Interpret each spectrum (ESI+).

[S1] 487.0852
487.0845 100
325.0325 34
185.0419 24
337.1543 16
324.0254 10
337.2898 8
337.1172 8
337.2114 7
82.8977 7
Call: [M+Na]+ of C21H20O12; a weak lead is Isoquercitroside, O=c1c(OC2OC(C(O)CO)C(O)C2O)c(-c2ccc(O)c(O)c2)oc2cc(O)cc(O)c12 or something close to it. This scan alone may not settle the call. Confidence 0.57. It comes off at 4.6 min.
Candidates for C21H20O12 [M+Na]+, with the chance of each: Isoquercitroside, O=c1c(OC2OC(C(O)CO)C(O)C2O)c(-c2ccc(O)c(O)c2)oc2cc(O)cc(O)c12: 0.40; O=c1c(OC2OC(CO)C(O)C(O)C2O)c(-c2ccc(O)c(O)c2)oc2c(O)ccc(O)c12: 0.04; O=c1c(OC2OC(O)C(O)C(O)C2CO)c(-c2ccc(O)c(O)c2)oc2cc(O)cc(O)c12: 0.03; O=c1c(OC2OC(C(O)CO)C(O)C2O)c(-c2ccc(O)cc2)oc2c(O)c(O)cc(O)c12: 0.03; O=c1c(OC2OC(CO)C(O)C(O)C2O)c(-c2ccc(O)c(O)c2)oc2ccc(O)c(O)c12: 0.03; none of these: 0.47
Peaks: 185.0419 C6H10NaO5+; 324.0254 C15H9NaO7+•; 325.0325 C15H10NaO7+; 487.0845 C21H20NaO12+ (precursor)

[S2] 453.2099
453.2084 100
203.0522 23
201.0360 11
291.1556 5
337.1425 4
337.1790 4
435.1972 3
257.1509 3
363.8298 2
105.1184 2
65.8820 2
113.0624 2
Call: Best ion formula, uncertain: C21H34NaO9+. Confidence 0.83. It comes off at 4.7 min.
Peaks: 203.0522 C6H12NaO6+; 257.1509 C15H22NaO2+; 291.1556 C15H24NaO4+; 435.1972 C21H32NaO8+ (H2O lost); 453.2084 C21H34NaO9+ (precursor)

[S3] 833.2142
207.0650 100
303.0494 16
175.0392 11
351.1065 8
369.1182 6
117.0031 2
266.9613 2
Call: [M+H]+ of C38H40O21; a weak lead is Quercetin 3-(6'''-sinapylglucosyl)(1->2)-galactoside, COc1cc(C=CC(=O)OCC2OC(OC3C(Oc4c(-c5ccc(O)c(O)c5)oc5cc(O)cc(O)c5c4=O)OC(CO)C(O)C3O)C(O)C(O)C2O)cc(OC)c1O or something close to it. Class: Flavonoids. Confidence 0.53. It comes off at 4.7 min.
Candidates for C38H40O21 [M+H]+, with the chance of each: Quercetin 3-(6'''-sinapylglucosyl)(1->2)-galactoside, COc1cc(C=CC(=O)OCC2OC(OC3C(Oc4c(-c5ccc(O)c(O)c5)oc5cc(O)cc(O)c5c4=O)OC(CO)C(O)C3O)C(O)C(O)C2O)cc(OC)c1O: 0.22; COc1cc(C=CC(=O)OC2C(OC3C(Oc4c(-c5ccc(O)c(O)c5)oc5cc(O)cc(O)c5c4=O)OC(CO)C(O)C3O)OC(CO)C(O)C2O)cc(OC)c1O (in silico): 0.04; COc1cc(C=CC(=O)OCC2OC(Oc3c(-c4ccc(O)c(O)c4)oc4cc(O)cc(O)c4c3=O)C(OC3OC(CO)C(O)C(O)C3O)C(O)C2O)cc(OC)c1O (in silico): 0.04; none of these: 0.70
Peaks: 175.0392 C10H7O3+; 207.0650 C11H11O4+; 303.0494 C15H11O7+; 351.1065 C17H19O8+; 369.1182 C17H21O9+

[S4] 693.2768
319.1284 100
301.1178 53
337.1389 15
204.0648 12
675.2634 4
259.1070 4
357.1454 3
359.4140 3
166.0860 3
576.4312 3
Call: Likely formula C35H40N4O11 ([M+H]+, ion C35H41N4O11+). Class: Tetrapyrroles and derivatives. Confidence 0.74. It comes off at 4.8 min.
Candidates for C35H40N4O11 [M+H]+, with the chance of each: COC(=O)C1C(=O)c2c([nH]c(Cc3[nH]c(C=O)c(C)c3CCO)c2C)C1c1[nH]c(C=C2NC(=O)C(C(O)CO)=C2CO)c(C)c1CCC(=O)O (in silico): 0.11; none of these: 0.89
Peaks: 204.0648 C11H10NO3+; 259.1070 C14H15N2O3+; 301.1178 C16H17N2O4+; 319.1284 C16H19N2O5+; 337.1389 C16H21N2O6+; 675.2634 C35H39N4O10+ (H2O lost)

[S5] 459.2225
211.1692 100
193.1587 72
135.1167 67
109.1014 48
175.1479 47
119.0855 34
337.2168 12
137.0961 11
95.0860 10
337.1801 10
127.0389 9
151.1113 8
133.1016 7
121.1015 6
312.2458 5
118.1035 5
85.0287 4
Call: [M+H]+ of C22H34O10; a weak lead is CC1=CC(=O)CC(C)(C)C1CCC(C)OC1OC(COC(=O)CC(=O)O)C(O)C(O)C1O or something close to it. Class: Fatty Acyls. Confidence 0.69. It comes off at 5.1 min.
Candidates for C22H34O10 [M+H]+, with the chance of each: CC1=CC(=O)CC(C)(C)C1CCC(C)OC1OC(COC(=O)CC(=O)O)C(O)C(O)C1O: 0.69; none of these: 0.31
Peaks: 85.0287 C4H5O2+; 95.0860 C7H11+; 109.1014 C8H13+; 119.0855 C9H11+; 121.1015 C9H13+; 127.0389 C6H7O3+; 133.1016 C10H13+; 135.1167 C10H15+; 137.0961 C9H13O+; 151.1113 C10H15O+; 175.1479 C13H19+; 193.1587 C13H21O+; 211.1692 C13H23O2+

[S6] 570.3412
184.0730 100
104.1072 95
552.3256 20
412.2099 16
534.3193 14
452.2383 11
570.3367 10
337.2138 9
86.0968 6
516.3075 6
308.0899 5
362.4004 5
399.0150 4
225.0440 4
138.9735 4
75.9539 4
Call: A weak lead: LPC 18:1;O3, C26H52NO10P, [M+H]+. Confidence 0.93. It comes off at 5.2 min.
Peaks: 86.0968 C5H12N+; 104.1072 C5H14NO+; 184.0730 C5H15NO4P+; 308.0899 C11H19NO7P+; 337.2138 C16H34O5P+; 412.2099 C17H35NO8P+; 516.3075 C26H47NO7P+ (3 H2O lost); 534.3193 C26H49NO8P+ (2 H2O lost); 570.3367 C26H53NO10P+ (precursor)

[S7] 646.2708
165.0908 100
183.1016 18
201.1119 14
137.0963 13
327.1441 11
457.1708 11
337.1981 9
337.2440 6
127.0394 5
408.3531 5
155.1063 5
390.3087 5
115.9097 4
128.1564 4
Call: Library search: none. No formula scored well. Fragments with one fitting formula: 137.0963 C9H13O+, 127.0394 C6H7O3+. It comes off at 5.2 min.

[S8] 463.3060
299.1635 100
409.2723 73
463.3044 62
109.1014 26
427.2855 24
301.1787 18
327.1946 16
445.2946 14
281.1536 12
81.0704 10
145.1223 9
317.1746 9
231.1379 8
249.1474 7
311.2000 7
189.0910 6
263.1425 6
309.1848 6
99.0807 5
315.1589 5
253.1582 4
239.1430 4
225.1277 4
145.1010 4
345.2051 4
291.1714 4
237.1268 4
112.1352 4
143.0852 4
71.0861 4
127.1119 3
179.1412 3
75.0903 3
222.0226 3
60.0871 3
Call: The ion is C27H43O6+. Class: Steroids and steroid derivatives. Confidence 1.00. It comes off at 5.3 min.
Peaks: 81.0704 C6H9+; 99.0807 C6H11O+; 109.1014 C8H13+; 145.1010 C11H13+; 145.1223 C8H17O2+; 189.0910 C12H13O2+; 225.1277 C16H17O+; 231.1379 C15H19O2+; 239.1430 C17H19O+; 253.1582 C18H21O+; 301.1787 C19H25O3+; 317.1746 C19H25O4+; 409.2723 C27H37O3+ (3 H2O lost); 427.2855 C27H39O4+ (2 H2O lost); 445.2946 C27H41O5+ (H2O lost); 463.3044 C27H43O6+ (precursor)

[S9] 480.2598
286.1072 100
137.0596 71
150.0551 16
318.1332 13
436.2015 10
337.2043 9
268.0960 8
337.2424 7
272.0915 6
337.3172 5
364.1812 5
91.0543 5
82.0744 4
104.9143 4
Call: Best ion formula, uncertain: C25H38NO8+. This scan alone may not settle the call. It comes off at 5.3 min.

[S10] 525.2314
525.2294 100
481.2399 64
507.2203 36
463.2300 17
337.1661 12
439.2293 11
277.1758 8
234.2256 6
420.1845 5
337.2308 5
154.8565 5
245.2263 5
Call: Likely formula C24H38O11 ([M+Na]+, ion C24H38NaO11+). Confidence 0.86. It comes off at 5.3 min.
Peaks: 245.2263 C18H29+; 337.1661 C18H25O6+; 439.2293 C21H36NaO8+ (C3H2O3 lost); 463.2300 C23H36NaO8+ (CH2O3 lost); 481.2399 C23H38NaO9+ (CO2 lost); 507.2203 C24H36NaO10+ (H2O lost); 525.2294 C24H38NaO11+ (precursor)

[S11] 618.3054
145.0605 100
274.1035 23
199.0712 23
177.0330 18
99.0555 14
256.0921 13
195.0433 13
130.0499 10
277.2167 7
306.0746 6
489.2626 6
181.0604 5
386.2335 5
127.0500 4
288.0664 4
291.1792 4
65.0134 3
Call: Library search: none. Tentative formulas, best first: C28H48N3O10S+ (100% of fragment height). Fragments with one fitting formula: 145.0605 C5H9N2O3+, 130.0499 C5H8NO3+, 99.0555 C4H7N2O+. It comes off at 5.3 min.

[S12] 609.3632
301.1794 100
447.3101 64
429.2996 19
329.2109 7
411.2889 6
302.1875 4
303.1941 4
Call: [M+H-H2O]+ of C33H54O11; a weak lead is CC(C)CCC(OC1OC(CO)C(O)C(O)C1O)C(C)(O)C1CCC2(O)C3=CC(=O)C4CC(O)C(O)CC4(C)C3CCC12C or something close to it. Class: Steroids and steroid derivatives. Confidence 0.51. It comes off at 5.4 min.
Candidates for C33H54O11 [M+H-H2O]+, with the chance of each: CC(C)CCC(OC1OC(CO)C(O)C(O)C1O)C(C)(O)C1CCC2(O)C3=CC(=O)C4CC(O)C(O)CC4(C)C3CCC12C: 0.19; Ponasteroside A, CC(C)CCC(O)C(C)(O)C1CCC2(O)C3=CC(=O)C4CC(OC5OC(CO)C(O)C(O)C5O)C(O)CC4(C)C3CCC12C: 0.14; none of these: 0.67
Peaks: 301.1794 C19H25O3+; 329.2109 C21H29O3+; 411.2889 C27H39O3+; 429.2996 C27H41O4+; 447.3101 C27H43O5+

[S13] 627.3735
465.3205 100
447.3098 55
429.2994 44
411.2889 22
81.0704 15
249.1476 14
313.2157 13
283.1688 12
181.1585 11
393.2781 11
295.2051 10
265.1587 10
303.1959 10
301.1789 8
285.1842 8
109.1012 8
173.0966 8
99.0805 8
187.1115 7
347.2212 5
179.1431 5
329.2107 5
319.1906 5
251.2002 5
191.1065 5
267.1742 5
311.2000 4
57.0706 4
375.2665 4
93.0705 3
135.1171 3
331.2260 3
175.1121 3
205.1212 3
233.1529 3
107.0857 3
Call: Likely formula C33H54O11 ([M+H]+, ion C33H55O11+). Class: Steroids and steroid derivatives. Confidence 0.84. It comes off at 5.4 min.
Peaks: 81.0704 C6H9+; 99.0805 C6H11O+; 109.1012 C8H13+; 173.0966 C12H13O+; 179.1431 C12H19O+; 181.1585 C12H21O+; 187.1115 C13H15O+; 191.1065 C12H15O2+; 249.1476 C15H21O3+; 251.2002 C16H27O2+; 265.1587 C19H21O+; 267.1742 C19H23O+; 283.1688 C19H23O2+; 285.1842 C19H25O2+; 295.2051 C21H27O+; 301.1789 C19H25O3+; 303.1959 C19H27O3+; 311.2000 C21H27O2+; 313.2157 C21H29O2+; 319.1906 C19H27O4+; 329.2107 C21H29O3+; 347.2212 C21H31O4+; 429.2994 C27H41O4+; 447.3098 C27H43O5+; 465.3205 C27H45O6+

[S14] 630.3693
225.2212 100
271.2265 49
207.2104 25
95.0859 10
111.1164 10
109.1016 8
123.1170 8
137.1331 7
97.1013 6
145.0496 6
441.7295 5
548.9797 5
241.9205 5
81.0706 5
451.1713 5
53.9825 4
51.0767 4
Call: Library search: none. Tentative formulas, best first: C28H56NO14+ (77% of fragment height). The first would be C28H52O14 as [M+NH4]+. If C28H56NO14+: main product ions: 271.2265 C16H31O3+, 225.2212 C15H29O+, 207.2104 C15H27+, 145.0496 C6H9O4+, 137.1331 C10H17+, 123.1170 C9H15+, 111.1164 C8H15+, 109.1016 C8H13+, 97.1013 C7H13+, 95.0859 C7H11+, 81.0706 C6H9+. It comes off at 5.5 min.

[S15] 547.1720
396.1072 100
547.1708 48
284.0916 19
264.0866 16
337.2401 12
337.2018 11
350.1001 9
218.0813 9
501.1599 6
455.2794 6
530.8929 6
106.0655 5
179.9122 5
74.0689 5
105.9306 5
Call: Best ion formula, uncertain: C27H29O12+. What was isolated is the M+2 isotope of that ion. Confidence 0.62. It comes off at 5.6 min.

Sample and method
Organism or sample type: Tradescantia spathacea
Acquired on: Orbitrap Fusion
Run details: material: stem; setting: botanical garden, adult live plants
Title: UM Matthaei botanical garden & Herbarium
